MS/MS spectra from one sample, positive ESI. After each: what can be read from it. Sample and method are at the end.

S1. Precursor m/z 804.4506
- 217.1532; 7 <C10H21N2O3+>
- 218.1180; 13 <C13H16NO2+>
- 220.1695; 10 <C14H22NO+>
- 228.1005; 29 <C14H14NO2+>
- 246.1119; 25 <C14H16NO3+>
- 262.1429; 49 <C15H20NO3+>
- 263.1454; 5
- 331.1657; 38 <C18H23N2O4+>
- 331.2004; 100 <C19H27N2O3+>
- 359.1955; 30 <C20H27N2O4+>
- 416.2568; 5
- 444.2484; 83 <C24H34N3O5+>
- 445.2519; 9
- 543.3156; 15 <C29H43N4O6+>
Interpretation: Best ion formula, uncertain: C44H62N5O9+. (p = 0.51). Elutes at 6.5 min.

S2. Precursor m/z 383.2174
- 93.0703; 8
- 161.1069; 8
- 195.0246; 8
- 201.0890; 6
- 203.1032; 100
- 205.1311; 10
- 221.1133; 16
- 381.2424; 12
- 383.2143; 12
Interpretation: Low-mass fragments fit 161.1069 C10H13N2+, 93.0703 C7H9+. Elutes at 3.2 min.

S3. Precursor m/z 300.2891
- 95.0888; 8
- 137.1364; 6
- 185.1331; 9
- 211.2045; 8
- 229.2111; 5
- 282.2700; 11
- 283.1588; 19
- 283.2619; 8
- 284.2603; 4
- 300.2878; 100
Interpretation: Ion formula C18H38NO2+; adduct and structure open. Elutes at 6.3 min.

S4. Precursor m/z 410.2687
- 107.0868; 6
- 109.0618; 7 <C5H10NaO+>
- 137.1314; 6 <C10H17+>
- 410.2672; 100 <precursor>
Interpretation: Best ion formula, uncertain: C21H41NNaO3S+. Another ion of the same compound would help confirm this. (p = 0.69). Elutes at 7.5 min.

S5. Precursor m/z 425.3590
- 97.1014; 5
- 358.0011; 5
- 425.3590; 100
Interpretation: Ion formula C24H50NaO4+; adduct and structure open. Another ion of the same compound would help confirm this. Elutes at 9.7 min.

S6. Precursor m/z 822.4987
- 217.1527; 15
- 218.1178; 14 <C13H16NO2+>
- 228.1048; 32
- 246.1107; 27 <C14H16NO3+>
- 262.1437; 22 <C15H20NO3+>
- 331.1638; 37 <C18H23N2O4+>
- 331.2002; 71 <C19H27N2O3+>
- 332.2025; 12
- 359.1965; 27 <C20H27N2O4+>
- 423.7253; 13
- 444.2476; 79 <C24H34N3O5+>
- 445.2512; 15
- 808.4820; 100 <C44H66N5O9+ loss of CH2>
- 809.4903; 41 <C44H67N5O9+•>
Interpretation: Tentatively Viequeamide E, C#CCCCC1OC(=O)C(C(C)CC)NC(=O)C(C)N(C)C(=O)C2CCCN2C(=O)C(Cc2ccccc2)OC(=O)C(C(C)C)N(C)C(=O)C(C(C)C)NC(=O)C1(C)C or a related isomer (C45H67N5O9, [M+H]+). Class: Peptidomimetics. (p = 0.52). Elutes at 5.7 min.
Chance of each structure for C45H67N5O9 [M+H]+: Viequeamide E, C#CCCCC1OC(=O)C(C(C)CC)NC(=O)C(C)N(C)C(=O)C2CCCN2C(=O)C(Cc2ccccc2)OC(=O)C(C(C)C)N(C)C(=O)C(C(C)C)NC(=O)C1(C)C, p=0.06 | C#CCCCC1OC(=O)C(C(C)C)NC(=O)C(C)N(C)C(=O)C2CCCN2C(=O)C(Cc2ccccc2)OC(=O)C(C(C)C)N(C)C(=O)C(C(C)CC)NC(=O)C1(C)C, p=0.04 | none of these, p=0.90

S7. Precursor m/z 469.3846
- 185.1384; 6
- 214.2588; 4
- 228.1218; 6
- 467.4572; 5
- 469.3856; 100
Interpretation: Ion formula C26H54NaO5+; adduct and structure open. Another ion of the same compound would help confirm this. Elutes at 9.7 min.

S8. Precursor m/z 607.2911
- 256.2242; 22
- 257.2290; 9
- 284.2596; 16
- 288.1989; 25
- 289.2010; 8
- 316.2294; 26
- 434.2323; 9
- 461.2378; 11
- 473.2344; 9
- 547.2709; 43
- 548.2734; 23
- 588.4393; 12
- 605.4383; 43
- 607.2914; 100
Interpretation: Best ion formula, uncertain: C36H39N4O5+. This scan alone may not settle the call. Elutes at 9.1 min.

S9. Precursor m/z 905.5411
- 538.2522; 18 <C29H36N3O7+>
- 549.2104; 34 <C32H29N4O5+>
- 550.2129; 20
- 566.2177; 15 <C34H32NO7+>
- 567.2255; 17 <C34H33NO7+•>
- 577.2096; 22 <C35H31NO7+•>
- 609.2319; 100 <C34H33N4O7+>
- 610.2331; 38
- 625.2623; 14 <C35H37N4O7+>
- 626.2307; 22
- 627.2436; 33 <C34H35N4O8+>
- 628.2416; 27
- 903.5575; 26
- 905.5447; 59 <precursor>
Interpretation: Best ion formula, uncertain: C54H73N4O8+. (p = 0.59). Elutes at 11.6 min.

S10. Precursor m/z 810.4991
- 218.1161; 15 <C13H16NO2+>
- 228.1005; 34 <C14H14NO2+>
- 246.1112; 23 <C14H16NO3+>
- 262.1419; 59 <C15H20NO3+>
- 331.1646; 30 <C18H23N2O4+>
- 331.2011; 100 <C19H27N2O3+>
- 332.1700; 13
- 332.2034; 20
- 359.1957; 44 <C20H27N2O4+>
- 444.2483; 92 <C24H34N3O5+>
- 445.2492; 24
- 543.3159; 14 <C29H43N4O6+>
- 808.4839; 49
- 810.4972; 63 <precursor>
Interpretation: Tentatively Viequeamide C, C=CCCCC1OC(=O)C(C(C)C)NC(=O)C(C)N(C)C(=O)C2CCCN2C(=O)C(Cc2ccccc2)OC(=O)C(C(C)C)N(C)C(=O)C(C(C)C)NC(=O)C1(C)C or a related isomer (C44H67N5O9, [M+H]+). Class: Peptidomimetics. (p = 0.51). Elutes at 6.8 min.
Chance of each structure for C44H67N5O9 [M+H]+: Viequeamide C, C=CCCCC1OC(=O)C(C(C)C)NC(=O)C(C)N(C)C(=O)C2CCCN2C(=O)C(Cc2ccccc2)OC(=O)C(C(C)C)N(C)C(=O)C(C(C)C)NC(=O)C1(C)C, p=0.26 | none of these, p=0.74

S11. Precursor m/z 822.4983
- 217.1552; 8 <C10H21N2O3+>
- 218.1160; 7 <C13H16NO2+>
- 228.1003; 21 <C14H14NO2+>
- 246.1110; 13 <C14H16NO3+>
- 262.1420; 26 <C15H20NO3+>
- 331.1637; 29 <C18H23N2O4+>
- 331.2000; 57 <C19H27N2O3+>
- 332.2031; 9
- 359.1955; 31 <C20H27N2O4+>
- 444.2462; 60
- 445.2510; 13
- 808.4839; 100 <C44H66N5O9+ loss of CH2>
- 809.4882; 44
- 822.5012; 5 <precursor>
Interpretation: Tentatively Viequeamide E, C#CCCCC1OC(=O)C(C(C)CC)NC(=O)C(C)N(C)C(=O)C2CCCN2C(=O)C(Cc2ccccc2)OC(=O)C(C(C)C)N(C)C(=O)C(C(C)C)NC(=O)C1(C)C or a related isomer (C45H67N5O9, [M+H]+). Class: Peptidomimetics. (p = 0.52). Elutes at 6.6 min.
Chance of each structure for C45H67N5O9 [M+H]+: Viequeamide E, C#CCCCC1OC(=O)C(C(C)CC)NC(=O)C(C)N(C)C(=O)C2CCCN2C(=O)C(Cc2ccccc2)OC(=O)C(C(C)C)N(C)C(=O)C(C(C)C)NC(=O)C1(C)C, p=0.09 | C#CCCCC1OC(=O)C(C(C)C)NC(=O)C(C)N(C)C(=O)C2CCCN2C(=O)C(Cc2ccccc2)OC(=O)C(C(C)C)N(C)C(=O)C(C(C)CC)NC(=O)C1(C)C, p=0.04 | none of these, p=0.87

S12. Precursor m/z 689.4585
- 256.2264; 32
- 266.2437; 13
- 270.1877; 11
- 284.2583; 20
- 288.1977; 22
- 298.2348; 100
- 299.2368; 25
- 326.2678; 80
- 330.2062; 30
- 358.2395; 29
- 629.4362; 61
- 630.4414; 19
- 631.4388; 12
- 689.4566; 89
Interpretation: Losses from the precursor: C2H4O2 to 629.4362. Elutes at 10.0 min.

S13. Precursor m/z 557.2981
- 95.0805; 6
- 132.9966; 5
- 191.0014; 10
- 222.2237; 6
- 239.2351; 56 <C16H31O+>
- 240.2375; 9
- 257.2402; 17
- 275.2590; 7
- 313.2727; 100 <C19H37O3+>
- 314.2754; 26
- 315.2771; 5
- 331.2829; 58 <C19H39O4+>
- 332.2865; 19
- 539.2897; 6
Interpretation: Best ion formula, uncertain: C25H49O11S+. Another ion of the same compound would help confirm this. (p = 0.77). Elutes at 4.8 min.

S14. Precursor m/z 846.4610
- 288.1505; 5 <C7H22N5O7+>
- 330.1904; 4
- 369.1343; 5
- 376.1949; 3
- 468.2126; 9
- 469.2040; 4
- 555.2374; 3
- 662.3400; 12
- 729.3868; 9 <C41H53N4O8+>
- 730.3913; 5
- 747.4003; 5 <C40H58N3NaO9+•>
- 748.3970; 4 <C41H59NNaO10+ loss of C3H6N4>
- 749.4144; 5
- 846.4627; 100 <precursor>
Interpretation: Best ion formula, uncertain: C44H65N5NaO10+. Class: Peptidomimetics. (p = 0.59). Elutes at 4.7 min.

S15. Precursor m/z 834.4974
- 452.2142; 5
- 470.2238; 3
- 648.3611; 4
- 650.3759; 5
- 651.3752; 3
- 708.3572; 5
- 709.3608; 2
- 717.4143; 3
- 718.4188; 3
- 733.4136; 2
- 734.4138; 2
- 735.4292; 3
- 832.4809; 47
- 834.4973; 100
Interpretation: Ion formula C44H69N5NaO9+; adduct and structure open. Another ion of the same compound would help confirm this. Elutes at 7.3 min.

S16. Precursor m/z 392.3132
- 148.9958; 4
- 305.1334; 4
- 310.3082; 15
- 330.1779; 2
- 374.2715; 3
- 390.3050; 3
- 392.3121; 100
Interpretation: Ion formula C22H43NNaO3+; adduct and structure open. Another ion of the same compound would help confirm this. Elutes at 8.4 min.

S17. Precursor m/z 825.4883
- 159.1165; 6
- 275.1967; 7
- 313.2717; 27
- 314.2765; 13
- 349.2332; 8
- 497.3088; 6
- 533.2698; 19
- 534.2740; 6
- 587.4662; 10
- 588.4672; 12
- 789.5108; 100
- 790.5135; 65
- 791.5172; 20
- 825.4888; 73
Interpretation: Losses from the precursor: HCl to 789.5108. Low-mass fragments fit 159.1165 C12H15+. Elutes at 9.9 min.

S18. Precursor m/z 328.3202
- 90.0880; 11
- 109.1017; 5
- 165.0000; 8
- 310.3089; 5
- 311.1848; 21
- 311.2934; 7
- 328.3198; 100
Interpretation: Ion formula C20H42NO2+; adduct and structure open. Elutes at 7.5 min.

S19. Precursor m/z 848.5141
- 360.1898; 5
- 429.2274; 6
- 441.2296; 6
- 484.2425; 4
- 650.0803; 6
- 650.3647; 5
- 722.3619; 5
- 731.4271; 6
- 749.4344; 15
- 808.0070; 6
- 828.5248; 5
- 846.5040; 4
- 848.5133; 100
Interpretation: Best ion formula, uncertain: C44H75NNaO13+. Another ion of the same compound would help confirm this. Elutes at 7.9 min.

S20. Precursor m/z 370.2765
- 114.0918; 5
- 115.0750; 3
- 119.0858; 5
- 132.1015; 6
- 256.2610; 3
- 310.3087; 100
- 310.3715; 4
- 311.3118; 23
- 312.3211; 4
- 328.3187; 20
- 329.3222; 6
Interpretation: Tentative formulas, best first: C21H40NO2S+ (score 0.24, explains 52%). Low-mass fragments fit 132.1015 C6H14NO2+, 119.0858 C9H11+. Elutes at 8.4 min.

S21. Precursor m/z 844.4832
- 452.2099; 7
- 466.2415; 5
- 484.2410; 8
- 646.3421; 6
- 704.3662; 7
- 727.4072; 12 <C42H55N4O7+>
- 731.4006; 6
- 732.4278; 5
- 746.4176; 7 <C42H61NNaO9+ loss of C3H6N4>
- 748.4175; 6 <C42H58N3O9+ loss of C3H9N2Na>
- 762.1693; 7
- 823.4836; 6
- 824.5143; 6
- 844.4794; 100 <precursor>
Interpretation: Tentatively Viequeamide E, C#CCCCC1OC(=O)C(C(C)CC)NC(=O)C(C)N(C)C(=O)C2CCCN2C(=O)C(Cc2ccccc2)OC(=O)C(C(C)C)N(C)C(=O)C(C(C)C)NC(=O)C1(C)C or a related isomer (C45H67N5O9, [M+Na]+). Class: Peptidomimetics. Another ion of the same compound would help confirm this. (p = 0.52). Elutes at 6.6 min.

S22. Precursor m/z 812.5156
- 217.1519; 9
- 218.1172; 12 <C13H16NO2+>
- 228.1005; 34 <C14H14NO2+>
- 246.1117; 19 <C14H16NO3+>
- 262.1417; 36
- 331.1663; 33 <C21H21N3O+•>
- 331.2002; 67 <C19H27N2O3+>
- 332.2025; 19
- 359.1967; 27 <C20H27N2O4+>
- 444.2474; 84 <C24H34N3O5+>
- 445.2513; 21
- 543.3143; 14 <C29H43N4O6+>
- 810.5030; 37
- 812.5149; 100 <precursor>
Interpretation: Tentatively CCCCCC1OC(=O)C(C(C)C)NC(=O)C(C)N(C)C(=O)C2CCCN2C(=O)C(Cc2ccccc2)OC(=O)C(C(C)C)N(C)C(=O)C(C(C)C)NC(=O)C1(C)C or a related isomer (C44H69N5O9, [M+H]+). Class: Peptidomimetics. (p = 0.52). Elutes at 7.3 min.
Chance of each structure for C44H69N5O9 [M+H]+: CCCCCC1OC(=O)C(C(C)C)NC(=O)C(C)N(C)C(=O)C2CCCN2C(=O)C(Cc2ccccc2)OC(=O)C(C(C)C)N(C)C(=O)C(C(C)C)NC(=O)C1(C)C, p=0.32 | none of these, p=0.68

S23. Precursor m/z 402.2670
- 132.0481; 13 <C5H10NOS+>
- 150.0587; 14 <C5H12NO2S+>
- 152.0546; 3
- 174.0570; 6 <C7H12NO2S+>
- 192.0695; 19
- 300.2349; 41 <C17H34NOS+>
- 301.2364; 13
- 302.2286; 4
- 318.2455; 6 <C17H36NO2S+ loss of C4H4O2>
- 342.2449; 100 <C19H36NO2S+ loss of C2H4O2>
- 343.2483; 16
- 360.2558; 50 <C19H38NO3S+ loss of C2H2O>
- 361.2592; 8
- 402.2632; 17 <precursor>
Interpretation: Best ion formula, uncertain: C21H40NO4S+. (p = 0.58). Elutes at 7.4 min.

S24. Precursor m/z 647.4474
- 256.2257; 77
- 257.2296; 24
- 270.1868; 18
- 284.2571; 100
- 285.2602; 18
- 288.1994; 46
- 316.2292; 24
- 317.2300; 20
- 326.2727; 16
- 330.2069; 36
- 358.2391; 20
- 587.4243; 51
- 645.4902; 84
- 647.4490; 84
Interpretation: Losses from the precursor: C2H4O2 to 587.4243. Elutes at 9.6 min.

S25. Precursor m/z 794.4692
- 185.1270; 23 <C9H17N2O2+>
- 203.1385; 22 <C9H19N2O3+>
- 218.1174; 38 <C13H16NO2+>
- 228.1006; 100 <C14H14NO2+>
- 246.1127; 33 <C14H16NO3+>
- 248.1262; 49
- 317.1850; 43 <C18H25N2O3+>
- 331.1635; 77 <C18H23N2O4+>
- 332.1724; 28
- 333.1823; 25
- 430.2352; 42 <C28H32NO3+>
- 529.3005; 26 <C28H41N4O6+>
- 567.3777; 21 <C34H51N2O5+>
- 794.4669; 91 <precursor>
Interpretation: C43H64N5O9+; most likely C43H63N5O9 as [M+H]+. No structure assigned. Class: Peptidomimetics. (p = 0.75). Elutes at 5.5 min.

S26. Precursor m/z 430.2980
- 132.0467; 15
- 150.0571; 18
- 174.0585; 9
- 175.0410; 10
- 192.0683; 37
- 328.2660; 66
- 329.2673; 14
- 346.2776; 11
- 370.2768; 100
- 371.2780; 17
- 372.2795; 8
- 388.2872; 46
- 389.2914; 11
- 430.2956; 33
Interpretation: Tentative formulas, best first: C23H44NO4S+ (score 0.78, explains 73%). Top candidate: [M+H]+ of C23H43NO4S. Under C23H44NO4S+: assigned ions: 388.2872 C21H42NO3S+, 370.2768 C21H40NO2S+, 346.2776 C19H40NO2S+, 328.2660 C19H38NOS+, 192.0683 C7H14NO3S+, 174.0585 C7H12NO2S+, 150.0571 C5H12NO2S+, 132.0467 C5H10NOS+. Losses from the precursor: C2H2O to 388.2872, C2H4O2 to 370.2768. Elutes at 8.4 min.

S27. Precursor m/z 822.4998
- 217.1561; 8
- 218.1173; 9 <C13H16NO2+>
- 228.1000; 12
- 246.1116; 11 <C14H16NO3+>
- 262.1425; 28 <C15H20NO3+>
- 331.1660; 28 <C21H21N3O+•>
- 331.1999; 81 <C19H27N2O3+>
- 332.2029; 20
- 359.1956; 22 <C20H27N2O4+>
- 444.2481; 71 <C24H34N3O5+>
- 445.2530; 18
- 808.4861; 100 <C44H66N5O9+ loss of CH2>
- 809.4879; 31
- 822.4979; 8 <precursor>
Interpretation: Tentatively Viequeamide E, C#CCCCC1OC(=O)C(C(C)CC)NC(=O)C(C)N(C)C(=O)C2CCCN2C(=O)C(Cc2ccccc2)OC(=O)C(C(C)C)N(C)C(=O)C(C(C)C)NC(=O)C1(C)C or a related isomer (C45H67N5O9, [M+H]+). Class: Peptidomimetics. (p = 0.52). Elutes at 6.2 min.
Chance of each structure for C45H67N5O9 [M+H]+: Viequeamide E, C#CCCCC1OC(=O)C(C(C)CC)NC(=O)C(C)N(C)C(=O)C2CCCN2C(=O)C(Cc2ccccc2)OC(=O)C(C(C)C)N(C)C(=O)C(C(C)C)NC(=O)C1(C)C, p=0.09 | C#CCCCC1OC(=O)C(C(C)C)NC(=O)C(C)N(C)C(=O)C2CCCN2C(=O)C(Cc2ccccc2)OC(=O)C(C(C)C)N(C)C(=O)C(C(C)CC)NC(=O)C1(C)C, p=0.04 | none of these, p=0.87

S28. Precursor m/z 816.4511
- 358.1420; 3
- 438.1964; 4
- 445.2494; 2
- 456.2148; 3
- 457.2103; 2
- 579.2831; 3 <C34H40N2NaO5+>
- 595.2645; 4
- 637.3246; 3
- 678.3495; 3
- 694.3428; 3
- 717.3818; 15
- 718.3857; 8 <C38H55N4NaO8+•>
- 719.3897; 3
- 816.4519; 100 <precursor>
Interpretation: Tentatively Kulolide, C#CCCCC1OC(=O)C(C)NC(=O)C(C(C)C)NC(=O)C2CCCN2C(=O)C(Cc2ccccc2)OC(=O)C(C(C)C)N(C)C(=O)C(C(C)C)NC(=O)C1(C)C or a related isomer (C43H63N5O9, [M+Na]+). Class: Peptidomimetics. Another ion of the same compound would help confirm this. (p = 0.51). Elutes at 5.6 min.

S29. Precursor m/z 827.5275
- 217.1526; 11
- 228.1009; 21 <C14H14NO2+>
- 246.1106; 15
- 262.1420; 28 <C15H20NO3+>
- 331.1659; 33
- 331.2007; 71 <C19H27N2O3+>
- 332.1690; 12
- 332.2019; 14
- 359.1952; 27
- 444.2484; 86 <C24H34N3O5+>
- 445.2516; 23
- 810.5004; 100 <C44H68N5O9+ loss of NH3>
- 811.5049; 49
- 812.5109; 25
Interpretation: Tentatively Viequeamide C, C=CCCCC1OC(=O)C(C(C)C)NC(=O)C(C)N(C)C(=O)C2CCCN2C(=O)C(Cc2ccccc2)OC(=O)C(C(C)C)N(C)C(=O)C(C(C)C)NC(=O)C1(C)C or a related isomer (C44H67N5O9, [M+NH4]+). Class: Peptidomimetics. (p = 0.50). Elutes at 7.3 min.
Chance of each structure for C44H67N5O9 [M+NH4]+: Viequeamide C, C=CCCCC1OC(=O)C(C(C)C)NC(=O)C(C)N(C)C(=O)C2CCCN2C(=O)C(Cc2ccccc2)OC(=O)C(C(C)C)N(C)C(=O)C(C(C)C)NC(=O)C1(C)C, p=0.15 | none of these, p=0.85

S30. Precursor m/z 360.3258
- 103.0559; 8
- 105.0702; 49 <C8H9+>
- 106.0741; 9
- 122.0965; 8 <C8H12N+>
- 256.2635; 3 <C16H34NO+>
- 257.2898; 3
- 360.3253; 100 <precursor>
Interpretation: [M+H]+ of C24H41NO; probably C16 0 N-Acyl 2-phenylethylamine, CCCCCCCCCCCCCCCC(=O)NCCc1ccccc1 or a near isomer. Class: Fatty Acyls. (p = 0.80). Elutes at 9.0 min.
Chance of each structure for C24H41NO [M+H]+: C16 0 N-Acyl 2-phenylethylamine, CCCCCCCCCCCCCCCC(=O)NCCc1ccccc1, p=0.80 | none of these, p=0.20

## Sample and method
Organism: Alcyonacea (coral)
Mass spectrometer: maXis 4G
Preparation in this study: Extracts analysed on a maXis 4G Q-TOF mass spectrometer.
Material: coral extract
Method: maXis 4G, LC-MS/MS
Title: SIO coral
